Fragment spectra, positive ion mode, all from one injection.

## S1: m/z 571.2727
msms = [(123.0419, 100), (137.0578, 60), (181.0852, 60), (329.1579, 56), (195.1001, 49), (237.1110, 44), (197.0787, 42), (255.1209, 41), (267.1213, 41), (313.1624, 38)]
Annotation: Unknown. Eluted at 12.7 min.

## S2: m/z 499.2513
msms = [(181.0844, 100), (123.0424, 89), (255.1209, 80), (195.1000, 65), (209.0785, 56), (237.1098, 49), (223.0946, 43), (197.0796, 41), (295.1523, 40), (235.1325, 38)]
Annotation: Best ion formula, uncertain: C23H40NaO10+. This scan alone may not settle the call. Eluted at 13.1 min.
Peak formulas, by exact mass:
223.0946 C10H16NaO4+
235.1325 C12H20NaO3+
295.1523 C14H24NaO5+

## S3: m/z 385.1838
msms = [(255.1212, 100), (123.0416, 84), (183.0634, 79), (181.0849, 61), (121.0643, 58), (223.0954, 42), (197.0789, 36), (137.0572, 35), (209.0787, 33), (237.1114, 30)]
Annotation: Best ion formula, uncertain: C17H30NaO8+. Eluted at 13.1 min.
Peak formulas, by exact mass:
183.0634 C7H12NaO4+
223.0954 C10H16NaO4+

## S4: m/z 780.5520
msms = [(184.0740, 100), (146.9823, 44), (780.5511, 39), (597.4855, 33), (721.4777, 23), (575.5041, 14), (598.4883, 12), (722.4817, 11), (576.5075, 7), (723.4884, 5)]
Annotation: Best ion formula, uncertain: C42H80NNaO8P+. Class: Glycerophospholipids. Eluted at 13.1 min.
Peak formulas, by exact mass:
146.9823 C2H5NaO4P+
575.5041 C35H68NaO4+
780.5511 C42H80NNaO8P+ precursor

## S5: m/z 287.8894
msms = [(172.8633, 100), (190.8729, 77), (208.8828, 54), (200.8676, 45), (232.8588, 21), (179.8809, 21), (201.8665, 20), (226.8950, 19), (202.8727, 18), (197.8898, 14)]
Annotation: Reads as inorganic or metal-containing ion. Eluted at 13.3 min.

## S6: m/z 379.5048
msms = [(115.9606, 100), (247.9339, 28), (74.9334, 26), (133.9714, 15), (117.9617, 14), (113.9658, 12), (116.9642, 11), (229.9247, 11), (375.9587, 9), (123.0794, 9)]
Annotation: Reads as inorganic or metal-containing ion. Eluted at 13.3 min.

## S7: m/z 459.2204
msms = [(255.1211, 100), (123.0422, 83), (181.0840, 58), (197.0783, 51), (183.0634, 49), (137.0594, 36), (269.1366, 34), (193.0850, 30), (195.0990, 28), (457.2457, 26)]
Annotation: Reads as magnesium adduct ion (MgC16H38N3O8Cl+). This scan alone may not settle the call. Eluted at 13.0 min.

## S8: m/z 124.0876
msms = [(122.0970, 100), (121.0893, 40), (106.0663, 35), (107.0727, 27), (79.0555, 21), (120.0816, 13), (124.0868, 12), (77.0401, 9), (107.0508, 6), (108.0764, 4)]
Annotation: Composition C6H10N3+; not identified further. Possibly formed in the source. Much of the strong signal is not assigned to this ion. Eluted at 13.2 min.

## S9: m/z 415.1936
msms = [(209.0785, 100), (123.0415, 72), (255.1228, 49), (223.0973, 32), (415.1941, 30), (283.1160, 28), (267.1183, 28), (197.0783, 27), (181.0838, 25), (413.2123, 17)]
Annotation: Best ion formula, uncertain: C18H32NaO9+. Another ion of the same compound would help confirm this. Eluted at 12.7 min.
Peak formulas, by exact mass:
223.0973 C12H15O4+
283.1160 C12H20NaO6+
415.1941 C18H32NaO9+ precursor

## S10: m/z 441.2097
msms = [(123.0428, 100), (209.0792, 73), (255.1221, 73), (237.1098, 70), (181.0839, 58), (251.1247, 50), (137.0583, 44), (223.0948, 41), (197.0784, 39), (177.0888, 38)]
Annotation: No confident match or formula. Eluted at 12.9 min.

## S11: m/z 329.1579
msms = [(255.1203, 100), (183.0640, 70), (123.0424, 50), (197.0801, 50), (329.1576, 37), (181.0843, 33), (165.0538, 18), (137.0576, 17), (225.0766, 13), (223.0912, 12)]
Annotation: Ion C14H26NaO7+, likely [M+Na]+ of C14H26O7; structure open. This scan alone may not settle the call. Eluted at 12.9 min.
Peak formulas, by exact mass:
165.0538 C7H10NaO3+
183.0640 C7H12NaO4+
329.1576 C14H26NaO7+ precursor

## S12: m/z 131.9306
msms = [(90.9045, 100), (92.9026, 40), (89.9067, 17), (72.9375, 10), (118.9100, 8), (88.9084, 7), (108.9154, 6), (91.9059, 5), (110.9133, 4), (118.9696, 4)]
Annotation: Reads as inorganic or metal-containing ion. Eluted at 13.2 min.

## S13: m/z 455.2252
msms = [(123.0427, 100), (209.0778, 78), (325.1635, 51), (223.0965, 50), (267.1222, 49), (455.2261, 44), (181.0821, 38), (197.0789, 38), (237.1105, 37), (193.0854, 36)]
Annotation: Ion C21H36NaO9+, likely [M+Na]+ of C21H36O9; structure open. This scan alone may not settle the call. Eluted at 13.0 min.
Peak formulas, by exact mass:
193.0854 C9H14NaO3+
267.1222 C12H20NaO5+
325.1635 C15H26NaO6+

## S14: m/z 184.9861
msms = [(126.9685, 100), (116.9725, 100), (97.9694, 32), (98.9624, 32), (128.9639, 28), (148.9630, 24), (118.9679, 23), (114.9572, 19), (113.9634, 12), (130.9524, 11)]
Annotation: Reads as inorganic or metal-containing ion. Eluted at 13.2 min.

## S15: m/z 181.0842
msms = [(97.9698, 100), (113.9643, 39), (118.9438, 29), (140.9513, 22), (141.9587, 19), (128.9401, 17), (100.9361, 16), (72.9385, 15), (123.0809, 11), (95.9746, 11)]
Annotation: Reads as inorganic or metal-containing ion. Eluted at 13.4 min.

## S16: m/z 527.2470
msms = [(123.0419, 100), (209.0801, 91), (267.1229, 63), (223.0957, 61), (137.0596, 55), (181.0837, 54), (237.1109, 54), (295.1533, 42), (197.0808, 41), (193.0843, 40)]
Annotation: Best ion formula, uncertain: C24H40NaO11+. This spectrum alone may not be enough to confirm it. Eluted at 12.9 min.
Peak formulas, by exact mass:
193.0843 C9H14NaO3+
223.0957 C10H16NaO4+
267.1229 C12H20NaO5+
295.1533 C14H24NaO5+

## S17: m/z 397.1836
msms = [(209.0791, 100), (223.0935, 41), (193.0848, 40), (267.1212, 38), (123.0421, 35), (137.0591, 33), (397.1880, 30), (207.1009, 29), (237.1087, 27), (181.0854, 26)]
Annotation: Ion C18H30NaO8+, likely [M+Na]+ of C18H30O8; structure open. This scan alone may not settle the call. Eluted at 12.7 min.
Peak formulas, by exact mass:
193.0848 C9H14NaO3+
207.1009 C10H16NaO3+
267.1212 C12H20NaO5+
397.1880 C18H30NaO8+ precursor

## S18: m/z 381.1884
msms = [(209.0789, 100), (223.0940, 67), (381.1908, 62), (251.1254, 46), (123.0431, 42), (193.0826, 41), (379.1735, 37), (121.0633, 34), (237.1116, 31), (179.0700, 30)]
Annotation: Best ion formula, uncertain: C18H30NaO7+. Eluted at 12.9 min.

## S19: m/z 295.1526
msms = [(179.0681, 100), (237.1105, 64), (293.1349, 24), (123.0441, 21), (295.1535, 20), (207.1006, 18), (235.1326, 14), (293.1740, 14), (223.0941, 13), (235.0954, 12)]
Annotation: Best ion formula, uncertain: C14H24NaO5+. Eluted at 12.9 min.
Peak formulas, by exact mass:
179.0681 C8H12NaO3+
207.1006 C10H16NaO3+
235.0954 C11H16NaO4+
235.1326 C12H20NaO3+
295.1535 C14H24NaO5+ precursor
Candidates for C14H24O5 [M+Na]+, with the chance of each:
1,2-bis[(4S)-2,2-dimethyl-1,3-dioxolan-4-yl]but-3-en-2-ol, C=CC(O)(CC1COC(C)(C)O1)C1COC(C)(C)O1 0.16
none of these 0.84

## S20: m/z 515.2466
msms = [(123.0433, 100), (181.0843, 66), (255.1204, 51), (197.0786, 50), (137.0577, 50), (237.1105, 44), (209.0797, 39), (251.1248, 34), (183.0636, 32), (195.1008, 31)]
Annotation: Best ion formula, uncertain: C21H35N6O9+. This spectrum alone may not be enough to confirm it. Eluted at 12.8 min.
Peak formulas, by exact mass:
251.1248 C9H19N2O6+

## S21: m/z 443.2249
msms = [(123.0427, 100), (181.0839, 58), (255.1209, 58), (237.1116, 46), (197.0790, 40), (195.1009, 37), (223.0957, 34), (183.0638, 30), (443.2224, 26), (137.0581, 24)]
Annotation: Best ion formula, uncertain: C20H36NaO9+. Another ion of the same compound would help confirm this. Eluted at 12.9 min.
Peak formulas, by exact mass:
183.0638 C7H12NaO4+
223.0957 C10H16NaO4+

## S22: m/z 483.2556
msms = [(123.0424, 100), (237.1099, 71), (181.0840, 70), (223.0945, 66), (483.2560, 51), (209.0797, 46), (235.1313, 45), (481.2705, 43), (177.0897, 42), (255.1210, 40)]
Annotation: Not annotated. Eluted at 13.0 min.

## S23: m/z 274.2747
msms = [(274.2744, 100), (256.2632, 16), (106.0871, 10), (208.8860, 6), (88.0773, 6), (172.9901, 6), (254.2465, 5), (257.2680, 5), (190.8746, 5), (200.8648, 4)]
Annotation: Best ion formula, uncertain: C16H36NO2+. Eluted at 13.2 min.

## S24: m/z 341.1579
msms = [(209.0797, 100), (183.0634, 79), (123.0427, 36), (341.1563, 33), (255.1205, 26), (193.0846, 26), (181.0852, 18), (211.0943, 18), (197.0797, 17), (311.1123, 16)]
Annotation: Best ion formula, uncertain: C15H26NaO7+. Another ion of the same compound would help confirm this. Eluted at 13.1 min.
Peak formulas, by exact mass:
183.0634 C7H12NaO4+
193.0846 C9H14NaO3+
311.1123 C13H20NaO7+
341.1563 C15H26NaO7+ precursor

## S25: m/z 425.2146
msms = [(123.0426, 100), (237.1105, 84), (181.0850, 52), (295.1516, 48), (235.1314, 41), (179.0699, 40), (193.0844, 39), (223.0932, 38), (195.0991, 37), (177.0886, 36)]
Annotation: Ion C20H34NaO8+, likely [M+Na]+ of C20H34O8; structure open. Eluted at 12.7 min.
Peak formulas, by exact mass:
179.0699 C8H12NaO3+
193.0844 C9H14NaO3+
235.1314 C12H20NaO3+

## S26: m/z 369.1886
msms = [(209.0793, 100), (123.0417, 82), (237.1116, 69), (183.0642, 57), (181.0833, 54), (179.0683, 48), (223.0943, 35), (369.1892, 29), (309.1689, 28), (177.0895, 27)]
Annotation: Best ion formula, uncertain: C17H30NaO7+. Another ion of the same compound would help confirm this. Eluted at 12.8 min.
Peak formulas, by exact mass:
177.0895 C9H14NaO2+
179.0683 C8H12NaO3+
183.0642 C7H12NaO4+
309.1689 C15H26NaO5+
369.1892 C17H30NaO7+ precursor

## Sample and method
Study organism: Homo sapiens
MS platform: maXis
Method: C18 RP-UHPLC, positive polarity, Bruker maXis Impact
Extract: ethanol
Data set: CIAO C18-LC-MS/MS Positive Polarity
